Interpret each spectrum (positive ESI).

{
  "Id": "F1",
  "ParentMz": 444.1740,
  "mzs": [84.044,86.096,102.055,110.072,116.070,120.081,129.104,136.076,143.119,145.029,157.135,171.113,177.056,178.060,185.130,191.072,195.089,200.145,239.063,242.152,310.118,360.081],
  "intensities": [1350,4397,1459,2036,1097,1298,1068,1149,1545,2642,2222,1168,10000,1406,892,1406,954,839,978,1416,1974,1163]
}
Ion formula probably C22H26N3O7+. The call may need more than this one scan. tR 174 s.
Chance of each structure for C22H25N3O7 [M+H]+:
Tyr-Phe-Asp, NC(Cc1ccc(O)cc1)C(=O)NC(Cc1ccccc1)C(=O)NC(CC(=O)O)C(=O)O 38%
none of these 62%
Assigned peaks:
310.118: C17H16N3O3+ loss of C5H10O4
242.152: C11H20N3O3+
200.145: C14H18N+
191.072: C11H11O3+
185.130: C9H17N2O2+
177.056: C10H9O3+
171.113: C8H15N2O2+
157.135: C8H17N2O+
145.029: C9H5O2+
143.119: C7H15N2O+
136.076: C8H10NO+
129.104: C6H13N2O+
120.081: C8H10N+
116.070: C5H10NO2+
110.072: C5H8N3+
102.055: C4H8NO2+
86.096: C5H12N+
84.044: C4H6NO+

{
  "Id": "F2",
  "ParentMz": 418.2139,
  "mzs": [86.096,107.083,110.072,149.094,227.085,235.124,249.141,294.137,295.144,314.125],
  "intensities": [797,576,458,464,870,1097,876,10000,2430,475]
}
Ranked ion formulas (unconfirmed): C25H28N3O3+, score 0.51. The first would be C25H27N3O3 as [M+H]+. Assuming C25H28N3O3+: fragment formulas: 295.144 C18H19N2O2+, 249.141 C17H17N2+, 235.124 C16H15N2+, 227.085 C18H11+, 110.072 C5H8N3+, 107.083 C3H11N2O2+, 86.096 C5H12N+. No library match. tR 234 s.

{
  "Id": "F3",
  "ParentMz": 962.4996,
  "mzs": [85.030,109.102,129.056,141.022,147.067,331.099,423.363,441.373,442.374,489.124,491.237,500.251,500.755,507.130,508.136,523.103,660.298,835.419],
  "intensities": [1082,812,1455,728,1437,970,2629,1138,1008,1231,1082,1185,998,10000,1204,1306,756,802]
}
Ion formula probably C46H76NO20+. tR 317 s.
Assigned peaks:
835.419: C43H63O16+ loss of C3H13NO4
660.298: C23H50NO20+
507.130: C27H23O10+
500.251: C24H38NO10+
441.373: C30H49O2+
423.363: C30H47O+
331.099: C21H15O4+
129.056: C6H9O3+
109.102: C8H13+
85.030: C4H5O2+

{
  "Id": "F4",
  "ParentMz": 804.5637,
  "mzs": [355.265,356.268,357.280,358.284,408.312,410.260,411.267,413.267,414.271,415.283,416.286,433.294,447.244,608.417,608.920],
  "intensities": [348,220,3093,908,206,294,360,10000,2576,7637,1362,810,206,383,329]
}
Ion formula probably C39H82NO15+. The call may need more than this one scan. tR 359 s.
Chance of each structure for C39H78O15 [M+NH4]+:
CCCCCCCCCCCCCOCCOCCOCCOCCOCCOCCOCCOCCOCCOCCOCCOCCOCC(=O)O 24%
none of these 76%
Assigned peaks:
415.283: C26H39O4+
413.267: C26H37O4+
357.280: C24H37O2+

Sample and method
Organism: Acinonyx jubatus
Mass spectrometer: maXis
Preparation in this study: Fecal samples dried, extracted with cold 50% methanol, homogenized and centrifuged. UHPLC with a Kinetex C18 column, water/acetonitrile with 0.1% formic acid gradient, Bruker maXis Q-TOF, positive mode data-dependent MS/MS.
Treatment: beef-only diet
Material: feces
Extract: 50% methanol
Method: C18 UHPLC, maXis Q-TOF, positive mode
Data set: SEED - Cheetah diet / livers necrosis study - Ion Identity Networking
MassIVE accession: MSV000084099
